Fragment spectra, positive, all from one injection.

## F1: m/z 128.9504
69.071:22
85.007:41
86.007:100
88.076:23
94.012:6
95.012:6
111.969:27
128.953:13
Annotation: Tentative composition C2H3Cl2O2+. Much of the strong signal is not assigned to this ion. tR 453 s.

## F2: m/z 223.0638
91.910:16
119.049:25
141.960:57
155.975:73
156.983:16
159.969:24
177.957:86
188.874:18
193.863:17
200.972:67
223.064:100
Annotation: Reads as inorganic or metal-containing ion. tR 454 s.

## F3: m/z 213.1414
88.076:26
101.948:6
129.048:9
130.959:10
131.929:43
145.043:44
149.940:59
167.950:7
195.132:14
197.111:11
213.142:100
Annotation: Mass differences fit H2O to 195.132. tR 456 s.

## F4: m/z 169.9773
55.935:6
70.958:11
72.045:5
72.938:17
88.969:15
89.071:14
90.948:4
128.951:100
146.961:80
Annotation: Reads as inorganic or metal-containing ion. tR 457 s.

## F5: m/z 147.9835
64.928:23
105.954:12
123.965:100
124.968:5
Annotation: Reads as inorganic or metal-containing ion. tR 457 s.

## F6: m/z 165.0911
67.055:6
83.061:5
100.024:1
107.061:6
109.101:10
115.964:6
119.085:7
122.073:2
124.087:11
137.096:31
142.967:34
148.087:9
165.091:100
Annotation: C10H13O2+; most likely C10H12O2 as [M+H]+. No structure assigned. tR 460 s.

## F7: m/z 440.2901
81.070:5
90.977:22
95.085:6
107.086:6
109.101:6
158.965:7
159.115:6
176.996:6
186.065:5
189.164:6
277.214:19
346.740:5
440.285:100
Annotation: Small ions: 109.101 C8H13+, 107.086 C8H11+, 95.085 C7H11+, 81.070 C6H9+. tR 461 s.

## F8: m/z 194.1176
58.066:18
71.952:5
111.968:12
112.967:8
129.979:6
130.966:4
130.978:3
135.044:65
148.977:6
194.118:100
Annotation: C11H16NO2+; most likely C11H16NO2 as [M]+. No structure assigned. tR 464 s.
Assigned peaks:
  194.118 = precursor
  135.044 = C8H7O2+ (C3H9N lost)
  58.066 = C3H8N+ (C8H8O2 lost)
Structure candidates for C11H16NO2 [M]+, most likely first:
  (4-carboxyphenyl)methyl-trimethylazanium, C[N+](C)(C)Cc1ccc(C(=O)O)cc1, p=0.53
  none of these, p=0.47

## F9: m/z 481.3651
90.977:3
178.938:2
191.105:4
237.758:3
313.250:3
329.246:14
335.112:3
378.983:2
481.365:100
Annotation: Tentative composition C30H50NaO3+. A better scan would help confirm this. tR 467 s.
Assigned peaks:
  481.365 = precursor
  329.246 = C20H34NaO2+ (C10H16O lost)
  313.250 = C20H34NaO+ (C10H16O2 lost)
  191.105 = C10H16NaO2+

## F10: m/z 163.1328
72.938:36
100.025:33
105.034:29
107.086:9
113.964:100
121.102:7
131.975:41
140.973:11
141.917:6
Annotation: Unknown. tR 469 s.

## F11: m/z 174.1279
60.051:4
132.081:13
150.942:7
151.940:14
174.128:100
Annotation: C12H16N+; most likely C12H15N as [M+H]+. No structure assigned. tR 469 s.

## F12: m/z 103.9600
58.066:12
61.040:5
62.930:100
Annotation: Reads as inorganic or metal-containing ion. A better scan would help confirm this. tR 469 s.

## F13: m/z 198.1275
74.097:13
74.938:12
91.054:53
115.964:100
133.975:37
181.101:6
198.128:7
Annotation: Composition C14H16N+; not identified further. Much of the strong signal is not assigned to this ion. tR 471 s.

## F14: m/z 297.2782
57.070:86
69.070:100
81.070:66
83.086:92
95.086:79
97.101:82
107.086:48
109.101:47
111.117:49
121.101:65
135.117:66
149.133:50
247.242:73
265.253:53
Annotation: A weak lead: FA 18:1 methyl ester, C19H36O2, [M+H]+. tR 475 s.
Assigned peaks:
  265.253 = C18H33O+ (CH4O lost)
  247.242 = C18H31+ (CH6O2 lost)
  149.133 = C11H17+ (C8H20O2 lost)
  135.117 = C10H15+ (C9H22O2 lost)
  121.101 = C9H13+ (C10H24O2 lost)
  111.117 = C8H15+ (C11H22O2 lost)
  109.101 = C8H13+ (C11H24O2 lost)
  107.086 = C8H11+ (C11H26O2 lost)
  97.101 = C7H13+
  95.086 = C7H11+
  83.086 = C6H11+
  81.070 = C6H9+
  69.070 = C5H9+
  57.070 = C4H9+

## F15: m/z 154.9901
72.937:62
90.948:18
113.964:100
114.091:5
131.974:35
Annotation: Reads as inorganic or metal-containing ion. tR 476 s.

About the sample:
Organism or sample type: Rattus norvegicus
Mass spectrometer: Q Exactive
Preparation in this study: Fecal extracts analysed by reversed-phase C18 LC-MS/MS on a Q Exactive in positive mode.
Setting: normal light-dark cycle
Material: feces
Treatment: prebiotic diet
Project: ONR Primary - Rat - fecal
Accession: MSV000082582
